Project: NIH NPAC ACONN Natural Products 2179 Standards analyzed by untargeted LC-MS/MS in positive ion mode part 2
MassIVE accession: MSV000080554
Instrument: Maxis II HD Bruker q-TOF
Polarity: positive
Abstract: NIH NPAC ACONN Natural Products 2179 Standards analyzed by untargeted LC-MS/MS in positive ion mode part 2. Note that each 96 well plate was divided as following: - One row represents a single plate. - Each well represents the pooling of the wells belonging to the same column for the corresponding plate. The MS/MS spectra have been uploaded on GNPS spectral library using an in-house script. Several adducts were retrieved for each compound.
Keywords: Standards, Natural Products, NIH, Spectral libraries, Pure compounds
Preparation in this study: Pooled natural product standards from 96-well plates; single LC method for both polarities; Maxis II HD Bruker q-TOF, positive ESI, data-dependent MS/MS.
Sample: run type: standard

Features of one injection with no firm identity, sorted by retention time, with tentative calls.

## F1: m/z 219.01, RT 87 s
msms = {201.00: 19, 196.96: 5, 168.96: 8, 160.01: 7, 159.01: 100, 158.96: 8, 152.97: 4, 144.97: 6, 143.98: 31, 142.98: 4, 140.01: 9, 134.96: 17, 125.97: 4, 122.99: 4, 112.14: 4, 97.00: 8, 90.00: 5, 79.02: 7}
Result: Likely inorganic or metal-containing ion. This scan alone may not settle the call. (p = 0.74)

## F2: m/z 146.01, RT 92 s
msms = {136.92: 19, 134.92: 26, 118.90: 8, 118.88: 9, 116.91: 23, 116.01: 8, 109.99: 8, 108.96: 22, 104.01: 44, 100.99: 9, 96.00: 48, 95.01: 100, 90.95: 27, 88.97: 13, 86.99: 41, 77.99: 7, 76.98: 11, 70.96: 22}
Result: Likely inorganic or metal-containing ion. This scan alone may not settle the call. (p = 0.75)

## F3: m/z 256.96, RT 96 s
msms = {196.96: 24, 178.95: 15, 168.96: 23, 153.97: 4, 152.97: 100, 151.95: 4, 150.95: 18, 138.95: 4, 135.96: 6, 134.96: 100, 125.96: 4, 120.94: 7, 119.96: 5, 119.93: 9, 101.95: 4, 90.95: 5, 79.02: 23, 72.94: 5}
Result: Likely inorganic or metal-containing ion. (p = 0.80)

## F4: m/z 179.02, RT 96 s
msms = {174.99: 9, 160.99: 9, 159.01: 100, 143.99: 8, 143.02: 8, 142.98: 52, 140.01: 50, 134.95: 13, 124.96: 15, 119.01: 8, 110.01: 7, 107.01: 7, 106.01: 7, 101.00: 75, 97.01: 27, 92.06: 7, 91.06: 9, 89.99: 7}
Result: Best ion formula, uncertain: C4H12NaO2S2+. This scan alone may not settle the call.

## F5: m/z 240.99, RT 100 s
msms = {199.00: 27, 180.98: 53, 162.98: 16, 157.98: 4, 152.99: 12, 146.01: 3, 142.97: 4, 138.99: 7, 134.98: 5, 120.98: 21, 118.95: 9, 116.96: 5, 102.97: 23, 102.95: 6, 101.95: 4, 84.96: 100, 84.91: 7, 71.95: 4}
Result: Likely inorganic or metal-containing ion. (p = 0.80)

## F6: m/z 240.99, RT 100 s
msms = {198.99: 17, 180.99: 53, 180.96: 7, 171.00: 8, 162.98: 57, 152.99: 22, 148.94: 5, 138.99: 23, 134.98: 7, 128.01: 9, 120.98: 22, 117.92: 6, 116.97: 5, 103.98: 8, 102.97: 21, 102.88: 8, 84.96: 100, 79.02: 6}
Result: Likely inorganic or metal-containing ion. (p = 0.80)

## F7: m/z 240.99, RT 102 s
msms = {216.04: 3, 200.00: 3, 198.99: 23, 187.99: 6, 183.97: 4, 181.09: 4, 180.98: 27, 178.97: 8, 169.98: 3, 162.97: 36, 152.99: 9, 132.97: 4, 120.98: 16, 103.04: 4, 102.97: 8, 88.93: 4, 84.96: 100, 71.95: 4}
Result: Likely inorganic or metal-containing ion. (p = 0.80)

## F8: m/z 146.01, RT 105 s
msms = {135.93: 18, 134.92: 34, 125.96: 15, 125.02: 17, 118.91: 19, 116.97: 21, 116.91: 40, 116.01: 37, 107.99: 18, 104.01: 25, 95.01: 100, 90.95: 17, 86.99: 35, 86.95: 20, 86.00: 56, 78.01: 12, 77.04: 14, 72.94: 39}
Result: Likely inorganic or metal-containing ion. This scan alone may not settle the call. (p = 0.72)

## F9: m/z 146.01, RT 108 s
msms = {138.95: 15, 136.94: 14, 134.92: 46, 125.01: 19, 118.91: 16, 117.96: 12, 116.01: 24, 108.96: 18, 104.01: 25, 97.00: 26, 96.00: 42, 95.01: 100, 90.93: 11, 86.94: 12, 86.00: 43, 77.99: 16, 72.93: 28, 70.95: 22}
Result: Likely inorganic or metal-containing ion. This scan alone may not settle the call. (p = 0.71)

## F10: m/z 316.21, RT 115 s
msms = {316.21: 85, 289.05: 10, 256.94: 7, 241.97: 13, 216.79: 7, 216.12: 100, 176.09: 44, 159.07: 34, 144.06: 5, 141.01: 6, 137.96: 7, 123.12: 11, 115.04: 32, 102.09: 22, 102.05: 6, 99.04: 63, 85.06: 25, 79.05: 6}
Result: [M+H]+ of C16H29NO5; best candidate, uncertain: COC(=O)CCC(=O)OCCN1C(C)(C)CC(O)CC1(C)C. (p = 0.61).
Possible structures for C16H29NO5 [M+H]+ (probability): COC(=O)CCC(=O)OCCN1C(C)(C)CC(O)CC1(C)C, p=61% | other, p=39%

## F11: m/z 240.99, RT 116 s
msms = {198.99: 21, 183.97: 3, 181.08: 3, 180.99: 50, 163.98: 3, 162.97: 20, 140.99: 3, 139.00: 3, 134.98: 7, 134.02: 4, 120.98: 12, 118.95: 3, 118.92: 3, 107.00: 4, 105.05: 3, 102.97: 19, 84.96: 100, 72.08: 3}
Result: Likely inorganic or metal-containing ion. (p = 0.80)

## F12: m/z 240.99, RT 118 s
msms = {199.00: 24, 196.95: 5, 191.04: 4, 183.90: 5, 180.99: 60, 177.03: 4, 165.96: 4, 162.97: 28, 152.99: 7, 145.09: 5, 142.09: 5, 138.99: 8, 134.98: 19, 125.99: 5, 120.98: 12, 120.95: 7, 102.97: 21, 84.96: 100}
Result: Likely inorganic or metal-containing ion. (p = 0.80)

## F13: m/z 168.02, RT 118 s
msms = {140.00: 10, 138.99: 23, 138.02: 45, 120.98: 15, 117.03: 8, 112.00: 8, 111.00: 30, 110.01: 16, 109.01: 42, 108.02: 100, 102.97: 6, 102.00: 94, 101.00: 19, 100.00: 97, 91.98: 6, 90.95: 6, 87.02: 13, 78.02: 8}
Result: Reads as magnesium adduct ion (MgC5H8N2OS+). (p = 0.67)

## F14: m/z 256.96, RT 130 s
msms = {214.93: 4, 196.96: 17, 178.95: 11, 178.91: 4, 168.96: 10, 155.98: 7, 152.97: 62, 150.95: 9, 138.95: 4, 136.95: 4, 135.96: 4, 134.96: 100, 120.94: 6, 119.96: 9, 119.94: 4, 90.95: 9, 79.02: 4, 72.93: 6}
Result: Likely inorganic or metal-containing ion. (p = 0.80)

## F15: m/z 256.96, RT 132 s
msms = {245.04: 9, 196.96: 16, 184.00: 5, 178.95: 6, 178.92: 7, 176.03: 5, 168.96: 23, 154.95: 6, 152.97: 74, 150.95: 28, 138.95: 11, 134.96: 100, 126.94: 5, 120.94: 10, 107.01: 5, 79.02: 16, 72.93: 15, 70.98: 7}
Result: Likely inorganic or metal-containing ion. (p = 0.80)

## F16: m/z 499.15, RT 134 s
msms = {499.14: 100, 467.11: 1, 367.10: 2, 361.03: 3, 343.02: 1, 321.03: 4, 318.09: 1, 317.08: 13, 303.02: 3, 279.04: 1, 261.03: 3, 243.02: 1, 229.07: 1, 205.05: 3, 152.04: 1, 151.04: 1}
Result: Best ion formula, uncertain: C20H28NaO13+. (p = 0.74).
Possible structures for C20H28O13 [M+Na]+ (probability): COc1cc(C(C)=O)cc(OC2OC(COC3OCC(O)(CO)C3O)C(O)C(O)C2O)c1O, p=13% | Primulaverin, COC(=O)c1cc(OC)ccc1OC1OC(COC2OCC(O)C(O)C2O)C(O)C(O)C1O, p=5% | Primeverin, COC(=O)c1ccc(OC)cc1OC1OC(COC2OCC(O)C(O)C2O)C(O)C(O)C1O, p=4% | COc1cc(OC2OC(COC3OCC(O)(CO)C3O)C(O)C(O)C2O)cc(O)c1C(C)=O, p=4% | other, p=74%

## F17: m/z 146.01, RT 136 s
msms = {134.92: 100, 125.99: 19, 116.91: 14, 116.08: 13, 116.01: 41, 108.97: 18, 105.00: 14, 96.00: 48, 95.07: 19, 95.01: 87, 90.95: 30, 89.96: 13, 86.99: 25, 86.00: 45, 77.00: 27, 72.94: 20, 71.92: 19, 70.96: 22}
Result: Likely inorganic or metal-containing ion. This scan alone may not settle the call. (p = 0.69)

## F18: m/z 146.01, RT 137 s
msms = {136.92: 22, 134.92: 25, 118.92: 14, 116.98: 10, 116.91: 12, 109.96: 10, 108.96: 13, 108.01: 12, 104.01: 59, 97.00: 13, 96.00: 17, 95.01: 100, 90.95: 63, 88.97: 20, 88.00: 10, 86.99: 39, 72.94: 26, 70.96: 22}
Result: Likely inorganic or metal-containing ion. This scan alone may not settle the call. (p = 0.75)

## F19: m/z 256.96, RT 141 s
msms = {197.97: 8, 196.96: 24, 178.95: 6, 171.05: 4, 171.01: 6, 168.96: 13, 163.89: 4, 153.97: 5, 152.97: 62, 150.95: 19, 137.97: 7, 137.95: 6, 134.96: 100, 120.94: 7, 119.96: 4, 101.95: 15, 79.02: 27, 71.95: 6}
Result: Likely inorganic or metal-containing ion. (p = 0.80)

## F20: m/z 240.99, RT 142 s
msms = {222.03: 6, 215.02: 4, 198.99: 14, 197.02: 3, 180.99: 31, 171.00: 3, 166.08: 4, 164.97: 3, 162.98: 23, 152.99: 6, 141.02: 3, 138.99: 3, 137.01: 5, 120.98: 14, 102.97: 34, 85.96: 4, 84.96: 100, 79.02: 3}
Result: Likely inorganic or metal-containing ion. (p = 0.80)

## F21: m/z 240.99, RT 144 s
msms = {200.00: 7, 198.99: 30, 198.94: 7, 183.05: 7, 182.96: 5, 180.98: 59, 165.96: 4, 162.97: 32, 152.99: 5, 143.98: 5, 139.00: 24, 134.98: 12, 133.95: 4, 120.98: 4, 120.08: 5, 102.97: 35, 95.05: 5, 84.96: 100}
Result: Likely inorganic or metal-containing ion. (p = 0.80)

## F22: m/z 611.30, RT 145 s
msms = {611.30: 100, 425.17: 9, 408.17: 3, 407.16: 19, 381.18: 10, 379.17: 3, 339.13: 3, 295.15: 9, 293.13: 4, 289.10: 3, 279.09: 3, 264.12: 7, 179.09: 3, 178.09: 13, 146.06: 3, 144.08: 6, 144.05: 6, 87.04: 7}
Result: Best ion formula, uncertain: C31H45O12+. What was isolated is the M+2 isotope of that ion.

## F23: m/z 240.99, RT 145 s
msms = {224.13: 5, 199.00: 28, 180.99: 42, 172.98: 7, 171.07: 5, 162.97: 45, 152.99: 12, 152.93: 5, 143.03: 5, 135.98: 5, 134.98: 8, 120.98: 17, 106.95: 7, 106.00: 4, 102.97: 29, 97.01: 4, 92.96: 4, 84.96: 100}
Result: Likely inorganic or metal-containing ion. (p = 0.80)

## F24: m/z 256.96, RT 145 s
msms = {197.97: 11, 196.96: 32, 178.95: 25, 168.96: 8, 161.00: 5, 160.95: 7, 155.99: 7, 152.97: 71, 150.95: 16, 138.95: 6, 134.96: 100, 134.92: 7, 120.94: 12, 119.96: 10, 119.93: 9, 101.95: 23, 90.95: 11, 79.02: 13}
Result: Likely inorganic or metal-containing ion. (p = 0.80)

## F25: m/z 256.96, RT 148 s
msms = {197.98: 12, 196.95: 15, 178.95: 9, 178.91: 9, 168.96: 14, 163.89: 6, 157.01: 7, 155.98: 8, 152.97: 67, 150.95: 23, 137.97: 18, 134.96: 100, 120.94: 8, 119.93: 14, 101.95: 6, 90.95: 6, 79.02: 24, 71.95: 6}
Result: Likely inorganic or metal-containing ion. (p = 0.80)
